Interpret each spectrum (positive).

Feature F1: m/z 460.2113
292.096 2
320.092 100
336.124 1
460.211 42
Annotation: Likely formula C28H29NO5 ([M+H]+, ion C28H30NO5+). (p = 0.73). Collision energy 27.5.
Peak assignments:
  460.211 C28H30NO5+ precursor
  320.092 C19H14NO4+ (loss of C9H16O)

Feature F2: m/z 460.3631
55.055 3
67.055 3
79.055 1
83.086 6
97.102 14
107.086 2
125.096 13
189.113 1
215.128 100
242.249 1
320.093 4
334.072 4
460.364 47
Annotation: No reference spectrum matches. Ranked ion formulas (unconfirmed): C25H50NO6+, score 0.87. Under C25H50NO6+: fragment formulas: 215.128 C11H19O4+, 125.096 C8H13O+, 97.102 C7H13+, 83.086 C6H11+. Collision energy 27.5.

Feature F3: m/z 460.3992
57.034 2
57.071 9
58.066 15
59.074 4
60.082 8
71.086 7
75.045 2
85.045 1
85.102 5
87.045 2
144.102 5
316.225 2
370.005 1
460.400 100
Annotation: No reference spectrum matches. No confident formula. By mass alone: 144.102 C7H14NO2+, 87.045 C4H7O2+, 85.102 C6H13+, 75.045 C3H7O2+. Collision energy 27.5.

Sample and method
Study organism: Coptis chinensis
MS platform: Q Exactive
Data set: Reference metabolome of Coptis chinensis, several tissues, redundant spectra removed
